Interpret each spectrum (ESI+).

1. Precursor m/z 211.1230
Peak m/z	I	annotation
50.012	4.4
51.023	75.1	C4H3+ (C10H12N2 lost)
53.039	14.3	C4H5+ (C10H10N2 lost)
63.022	20.1	C5H3+ (C9H12N2 lost)
64.016	5.0
64.027	4.7
65.038	27.7	C5H5+ (C9H10N2 lost)
66.044	8.6
67.038	9.8
75.025	4.4
77.039	100.0	C6H5+ (C8H10N2 lost)
78.046	5.7
89.039	18.5	C7H5+ (C7H10N2 lost)
90.046	14.7
91.034	12.3
91.053	72.9	C7H7+ (C7H8N2 lost)
101.040	7.2
102.033	13.9	C7H4N+ (C7H11N lost)
113.035	6.5
114.043	21.8
115.054	17.2	C9H7+ (C5H8N2 lost)
116.055	16.7
117.056	17.7
127.050	10.9
128.046	8.9
128.062	17.0
129.063	8.9
130.064	4.4
133.077	5.8
138.046	9.0
139.055	51.8	C11H7+ (C3H8N2 lost)
140.052	26.7
141.059	18.1
164.049	4.5
166.064	23.4	C12H8N+ (C2H7N lost)
167.070	25.9
Annotation?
Likely formula C14H14N2 ([M+H]+, ion C14H15N2+). tR 1.8 min.
Structure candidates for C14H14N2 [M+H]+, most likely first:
  N,N-diphenylaziridin-1-amine, c1ccc(N(c2ccccc2)N2CC2)cc1 (7%)
  2-ethenyl-1,1-diphenylhydrazine, C=CNN(c1ccccc1)c1ccccc1 (5%)
  something else (88%)

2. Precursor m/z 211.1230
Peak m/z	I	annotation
51.023	85.3	C4H3+ (C10H12N2 lost)
52.030	11.4
53.037	16.1	C4H5+ (C10H10N2 lost)
54.032	13.0	C3H4N+ (C11H11N lost)
63.022	18.6	C5H3+ (C9H12N2 lost)
65.038	56.8	C5H5+ (C9H10N2 lost)
66.046	8.0
75.025	14.6
76.031	10.6
77.039	100.0	C6H5+ (C8H10N2 lost)
78.033	12.3	C5H4N+ (C9H11N lost)
79.045	13.8
89.038	7.6	C7H5+ (C7H10N2 lost)
90.033	10.6	C6H4N+ (C8H11N lost)
91.055	79.0	C7H7+ (C7H8N2 lost)
92.026	14.6
92.056	5.7
99.020	7.5
104.051	8.3
106.067	21.8
115.056	25.4
117.058	21.4
118.060	26.5
119.070	12.3
127.050	7.2
128.062	7.0
139.053	93.3	C11H7+ (C3H8N2 lost)
140.048	27.8	C10H6N+ (C4H9N lost)
141.052	23.0
143.072	10.0
152.048	15.9	C11H6N+ (C3H9N lost)
154.067	15.0
156.069	11.4
166.064	25.3	C12H8N+ (C2H7N lost)
167.073	40.2
168.073	15.8
Identity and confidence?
Likely formula C14H14N2 ([M+H]+, ion C14H15N2+). This scan alone may not settle the call. tR 1.8 min.
Structure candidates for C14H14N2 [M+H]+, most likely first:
  N,N-diphenylaziridin-1-amine, c1ccc(N(c2ccccc2)N2CC2)cc1 (6%)
  2-ethenyl-1,1-diphenylhydrazine, C=CNN(c1ccccc1)c1ccccc1 (4%)
  something else (90%)

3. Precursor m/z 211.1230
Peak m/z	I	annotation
50.014	3.5
51.023	100.0	C4H3+ (C10H12N2 lost)
63.020	8.8
65.038	39.0	C5H5+ (C9H10N2 lost)
66.047	20.1
76.031	4.4
77.038	61.7	C6H5+ (C8H10N2 lost)
78.041	12.5
80.048	8.3	C5H6N+ (C9H9N lost)
88.017	7.3
89.037	24.4	C7H5+ (C7H10N2 lost)
90.044	29.8
91.054	89.7	C7H7+ (C7H8N2 lost)
92.052	8.4
101.039	4.7	C8H5+ (C6H10N2 lost)
102.044	6.5
105.046	9.0	C6H5N2+ (C8H10 lost)
113.039	8.7	C9H5+ (C5H10N2 lost)
115.052	24.7	C9H7+ (C5H8N2 lost)
117.058	20.4
118.065	27.7	C8H8N+ (C6H7N lost)
119.066	9.3
128.047	12.1
128.065	10.4
139.055	61.5	C11H7+ (C3H8N2 lost)
140.050	16.2	C10H6N+ (C4H9N lost)
141.050	18.9
154.059	7.3
166.063	40.3	C12H8N+ (C2H7N lost)
167.072	44.5
168.079	10.5	C12H10N+ (C2H5N lost)
Which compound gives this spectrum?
Likely formula C14H14N2 ([M+H]+, ion C14H15N2+). tR 1.9 min.
Structure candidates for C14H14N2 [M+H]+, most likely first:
  N,N-diphenylaziridin-1-amine, c1ccc(N(c2ccccc2)N2CC2)cc1 (7%)
  2-ethenyl-1,1-diphenylhydrazine, C=CNN(c1ccccc1)c1ccccc1 (5%)
  something else (88%)

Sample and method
Species: Antarctic bacteria
Acquired on: Agilent QTOF
Medium: M2
Project: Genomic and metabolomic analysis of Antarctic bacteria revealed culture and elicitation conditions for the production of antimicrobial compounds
Tags: Metabolome, Antarctic, Bacteria
